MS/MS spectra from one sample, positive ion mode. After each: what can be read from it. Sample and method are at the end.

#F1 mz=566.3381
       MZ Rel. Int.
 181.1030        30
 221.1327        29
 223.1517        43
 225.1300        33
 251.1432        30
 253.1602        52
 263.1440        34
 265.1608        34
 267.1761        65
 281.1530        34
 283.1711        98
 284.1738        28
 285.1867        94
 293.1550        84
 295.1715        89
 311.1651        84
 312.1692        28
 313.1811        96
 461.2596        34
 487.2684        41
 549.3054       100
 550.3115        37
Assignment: Ranked ion formulas (unconfirmed): C27H52NO9S+, score 0.09. RT 5.2 min.

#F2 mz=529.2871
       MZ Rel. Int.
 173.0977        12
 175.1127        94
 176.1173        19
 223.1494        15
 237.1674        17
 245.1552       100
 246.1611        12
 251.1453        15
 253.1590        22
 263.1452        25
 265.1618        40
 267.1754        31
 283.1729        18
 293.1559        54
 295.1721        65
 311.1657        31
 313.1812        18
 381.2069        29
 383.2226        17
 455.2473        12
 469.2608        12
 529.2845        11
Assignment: Ranked ion formulas (unconfirmed): C23H45O13+, score 0.22. RT 5.2 min.

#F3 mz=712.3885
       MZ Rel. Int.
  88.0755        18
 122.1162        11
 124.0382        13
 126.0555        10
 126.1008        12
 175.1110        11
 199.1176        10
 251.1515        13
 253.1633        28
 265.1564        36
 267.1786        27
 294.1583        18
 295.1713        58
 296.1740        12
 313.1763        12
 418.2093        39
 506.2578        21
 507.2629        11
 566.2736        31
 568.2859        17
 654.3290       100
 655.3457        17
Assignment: By mass alone: 88.0755 C4H10NO+. RT 5.4 min.

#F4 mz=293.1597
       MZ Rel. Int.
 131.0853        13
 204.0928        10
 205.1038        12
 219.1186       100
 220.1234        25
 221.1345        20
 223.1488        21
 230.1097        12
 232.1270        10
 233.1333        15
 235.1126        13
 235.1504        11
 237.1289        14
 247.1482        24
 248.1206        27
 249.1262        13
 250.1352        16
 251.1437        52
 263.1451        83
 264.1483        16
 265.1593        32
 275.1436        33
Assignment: Ranked ion formulas (unconfirmed): C17H25O2S+, score 0.15. RT 5.5 min.

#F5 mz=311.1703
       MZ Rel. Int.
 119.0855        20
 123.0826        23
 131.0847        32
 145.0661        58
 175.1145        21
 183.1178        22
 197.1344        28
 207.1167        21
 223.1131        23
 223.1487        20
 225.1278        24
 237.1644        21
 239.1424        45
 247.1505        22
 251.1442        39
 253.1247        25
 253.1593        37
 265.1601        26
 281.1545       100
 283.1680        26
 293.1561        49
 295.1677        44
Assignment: Ranked ion formulas (unconfirmed): C17H27O3S+, score 0.44. RT 5.6 min.

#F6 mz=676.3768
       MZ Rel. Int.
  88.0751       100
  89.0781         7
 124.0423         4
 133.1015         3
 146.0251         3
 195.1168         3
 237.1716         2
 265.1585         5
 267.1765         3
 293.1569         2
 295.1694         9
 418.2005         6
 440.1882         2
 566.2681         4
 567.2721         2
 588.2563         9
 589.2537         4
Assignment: By mass alone: 88.0751 C4H10NO+. Ranked ion formulas (unconfirmed): C29H58NO16+, score 0.36. RT 5.6 min.

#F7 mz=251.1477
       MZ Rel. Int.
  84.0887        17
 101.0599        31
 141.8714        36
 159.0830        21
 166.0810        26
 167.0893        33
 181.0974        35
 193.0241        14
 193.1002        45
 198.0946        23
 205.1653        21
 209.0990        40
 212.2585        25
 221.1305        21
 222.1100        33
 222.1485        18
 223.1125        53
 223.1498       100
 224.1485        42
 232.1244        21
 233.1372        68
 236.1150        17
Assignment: Losses from the precursor: H2O to 233.1372, C3H6 to 209.0990. Ranked ion formulas (unconfirmed): C15H23OS+, score 0.09. RT 5.6 min.

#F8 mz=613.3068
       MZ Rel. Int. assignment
 133.1011        18 C10H13+
 175.1120        11 C12H15O+
 209.1364        14 C9H21O5+
 225.1287        14 C16H17O+
 237.1633        30
 253.1592        31 C18H21O+
 265.1608        29 C19H21O+
 267.1748        59 C19H23O+
 277.1620        19 C13H25O6+
 285.1880        13
 295.1721       100
 296.1728        23
 313.1830        24 C13H29O8+
 355.1873        19
 377.1704        14 C22H26NaO4+
 383.2204        18
 443.2417        13
 503.2602        33
 525.2409        49 C28H38NaO8+ (loss of C4H8O2)
 526.2460        12
 553.2701        17 C30H42NaO8+ (loss of C2H4O2)
 611.2792        17
Assignment: C32H46NaO10+; most likely C32H46O10 as [M+Na]+. No structure assigned. Confidence 0.78. RT 6.1 min.

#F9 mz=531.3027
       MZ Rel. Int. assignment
 133.1018        14 C10H13+
 173.0963        13 C12H13O+
 175.1124        14 C12H15O+
 195.1174        14 C15H15+
 211.1136        12 C15H15O+
 223.1462        15
 225.1277        11 C16H17O+
 225.1652        15 C17H21+
 237.1639        16 C18H21+
 253.1234        11 C17H17O2+
 253.1585        29 C18H21O+
 265.1604        35 C19H21O+
 267.1763        56 C19H23O+
 283.1723        21 C12H27O7+
 285.1853        15 C19H25O2+
 293.1519        17
 295.1702       100 C20H23O2+
 296.1714        20
 297.1850        11 C20H25O2+
 313.1799        45 C20H25O3+
 383.2216        28 C24H31O4+ (loss of C5H12N2O3)
 443.2449        21
Assignment: Tentative composition C29H43N2O7+. This ion alone may not settle the call. Confidence 0.61. RT 6.2 min.

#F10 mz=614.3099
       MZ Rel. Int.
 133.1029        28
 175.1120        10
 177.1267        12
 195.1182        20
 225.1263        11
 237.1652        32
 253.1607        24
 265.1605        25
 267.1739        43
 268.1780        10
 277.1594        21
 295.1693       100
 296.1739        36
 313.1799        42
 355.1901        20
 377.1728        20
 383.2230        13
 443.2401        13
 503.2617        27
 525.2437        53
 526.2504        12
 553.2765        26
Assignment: Ranked ion formulas (unconfirmed): C37H44NO7+, score 0.21; C30H49NO10P+, score 0.18. RT 6.2 min.

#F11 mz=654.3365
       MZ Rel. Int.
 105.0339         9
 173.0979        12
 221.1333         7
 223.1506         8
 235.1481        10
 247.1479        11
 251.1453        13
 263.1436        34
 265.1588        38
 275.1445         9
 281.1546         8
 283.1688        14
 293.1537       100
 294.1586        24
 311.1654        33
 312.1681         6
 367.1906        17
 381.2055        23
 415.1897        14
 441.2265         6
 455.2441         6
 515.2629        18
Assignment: Ranked ion formulas (unconfirmed): C33H53NO10P+, score 0.14. RT 6.4 min.

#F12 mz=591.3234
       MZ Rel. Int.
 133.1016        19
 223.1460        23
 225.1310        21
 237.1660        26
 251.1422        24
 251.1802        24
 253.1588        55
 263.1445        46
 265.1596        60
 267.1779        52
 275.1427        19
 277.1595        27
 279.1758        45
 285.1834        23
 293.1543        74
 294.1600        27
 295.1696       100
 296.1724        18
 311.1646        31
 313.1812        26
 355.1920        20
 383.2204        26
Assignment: Ranked ion formulas (unconfirmed): C25H51O15+, score 0.43. RT 6.4 min.

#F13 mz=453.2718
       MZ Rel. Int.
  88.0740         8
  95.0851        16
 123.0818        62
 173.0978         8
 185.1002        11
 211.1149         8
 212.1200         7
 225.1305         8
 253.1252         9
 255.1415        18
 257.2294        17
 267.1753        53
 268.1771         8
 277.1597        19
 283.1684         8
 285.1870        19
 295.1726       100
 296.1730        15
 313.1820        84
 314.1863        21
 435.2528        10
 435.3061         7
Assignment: By mass alone: 123.0818 C8H11O+, 88.0740 C4H10NO+. RT 6.7 min.

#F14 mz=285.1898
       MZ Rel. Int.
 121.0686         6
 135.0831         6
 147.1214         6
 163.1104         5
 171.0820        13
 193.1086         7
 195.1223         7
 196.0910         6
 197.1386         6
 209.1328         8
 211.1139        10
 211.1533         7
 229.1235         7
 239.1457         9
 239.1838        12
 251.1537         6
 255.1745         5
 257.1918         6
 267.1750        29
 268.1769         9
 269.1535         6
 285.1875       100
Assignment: Losses from the precursor: CH2O2 to 239.1838, C2H6O to 239.1457. Ranked ion formulas (unconfirmed): C16H29O2S+, score 0.11. RT 6.9 min.

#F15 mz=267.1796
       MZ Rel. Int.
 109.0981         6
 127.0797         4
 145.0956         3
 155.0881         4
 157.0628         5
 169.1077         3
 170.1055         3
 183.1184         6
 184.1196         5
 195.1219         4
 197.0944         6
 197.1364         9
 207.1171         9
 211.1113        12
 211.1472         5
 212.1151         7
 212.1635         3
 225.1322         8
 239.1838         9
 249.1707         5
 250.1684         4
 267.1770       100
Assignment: Losses from the precursor: H2O to 249.1707, CO to 239.1838, C3H6 to 225.1322. RT 6.9 min.

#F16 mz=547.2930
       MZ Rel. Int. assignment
 175.1142         2
 191.1159         2
 221.1367         2 C10H21O5+
 267.1738         2 C19H23O+
 279.1747         7 C20H23O+
 294.1631         2
 295.1808         3
 296.1767         4
 297.1794         2
 314.1902         3
 335.1665         7 C15H27O8+
 353.1733        14 C22H25O4+ (loss of C8H18O5)
 354.1702         2
 361.1739         2
 378.1745         8
 379.1713        41 C20H27O7+ (loss of C10H16O2)
 380.1718        12
 381.1754         2
 383.2262         2 C17H35O9+ (loss of C13H8)
 471.2776         2 C28H39O6+ (loss of C2H4O3)
 545.2907         4
 547.2861       100 C30H43O9+ precursor
Assignment: Tentative composition C30H43O9+. A better scan would help confirm this. Confidence 0.72. RT 7.1 min.

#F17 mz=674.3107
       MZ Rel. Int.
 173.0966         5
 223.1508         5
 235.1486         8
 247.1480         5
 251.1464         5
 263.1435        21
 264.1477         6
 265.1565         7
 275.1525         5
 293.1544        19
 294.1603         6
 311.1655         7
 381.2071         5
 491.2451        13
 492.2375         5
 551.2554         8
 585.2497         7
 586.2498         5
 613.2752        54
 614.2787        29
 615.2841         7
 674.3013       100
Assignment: No confident match or formula. RT 7.3 min.

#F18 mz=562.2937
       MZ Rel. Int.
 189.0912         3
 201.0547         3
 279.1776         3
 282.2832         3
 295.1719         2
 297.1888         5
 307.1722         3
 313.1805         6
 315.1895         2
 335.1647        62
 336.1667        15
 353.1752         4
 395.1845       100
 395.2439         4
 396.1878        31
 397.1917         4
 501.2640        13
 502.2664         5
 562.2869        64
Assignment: Ranked ion formulas (unconfirmed): C30H45NO7P+, score 0.17. RT 7.6 min.

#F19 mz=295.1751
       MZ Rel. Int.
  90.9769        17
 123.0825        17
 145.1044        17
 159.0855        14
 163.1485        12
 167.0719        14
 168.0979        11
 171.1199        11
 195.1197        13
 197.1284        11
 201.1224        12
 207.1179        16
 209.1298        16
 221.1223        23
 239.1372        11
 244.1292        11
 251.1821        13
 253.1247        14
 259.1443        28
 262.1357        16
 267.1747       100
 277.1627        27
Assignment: Losses from the precursor: H2O to 277.1627. By mass alone: 163.1485 C12H19+. Ranked ion formulas (unconfirmed): C17H27O2S+, score 0.37. RT 7.7 min.

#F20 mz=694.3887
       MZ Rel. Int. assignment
 173.0967         5 C12H13O+
 175.1140       100
 176.1163        17
 263.1457         5 C12H23O6+
 265.1640         9 C12H25O6+
 273.1859        61 C18H25O2+
 274.1889        11
 275.1415         4 C20H19O+
 283.1714         7
 293.1547        30 C20H21O2+
 294.1592         9
 311.1645        23 C20H23O3+
 312.1703         5
 353.1740         7 C22H25O4+
 381.2060         9 C24H29O4+
 399.2155         7 C24H31O5+
 409.2419         9 C19H37O9+
 441.2270         9
 497.2891        20
 498.2927         9
 557.3134        25 C32H45O8+ (loss of C4H11NO4)
 558.3239         7
Assignment: Tentative composition C36H56NO12+. Confidence 0.51. RT 7.7 min.

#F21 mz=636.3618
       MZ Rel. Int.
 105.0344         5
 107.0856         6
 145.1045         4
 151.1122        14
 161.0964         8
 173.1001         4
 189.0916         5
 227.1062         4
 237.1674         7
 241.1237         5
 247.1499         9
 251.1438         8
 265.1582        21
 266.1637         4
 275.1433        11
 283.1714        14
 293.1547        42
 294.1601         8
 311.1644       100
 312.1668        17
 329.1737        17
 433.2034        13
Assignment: Ranked ion formulas (unconfirmed): C30H54NO13+, score 0.26. RT 8.2 min.

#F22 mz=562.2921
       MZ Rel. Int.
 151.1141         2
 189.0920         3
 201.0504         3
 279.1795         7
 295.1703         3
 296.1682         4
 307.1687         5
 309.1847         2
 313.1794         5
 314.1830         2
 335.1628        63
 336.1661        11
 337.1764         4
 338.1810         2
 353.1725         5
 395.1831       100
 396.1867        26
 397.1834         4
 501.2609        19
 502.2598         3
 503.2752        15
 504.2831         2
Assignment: Ranked ion formulas (unconfirmed): C30H45NO7P+, score 0.19. RT 8.3 min.

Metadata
Sample origin: Euphorbia myrsinites
Mass spectrometer: Maxis II q-TOF
Preparation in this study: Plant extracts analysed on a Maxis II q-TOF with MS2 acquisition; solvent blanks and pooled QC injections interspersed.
Material: stem
Dataset: Various plant parts
Keywords: Euphorbia, LC-MS
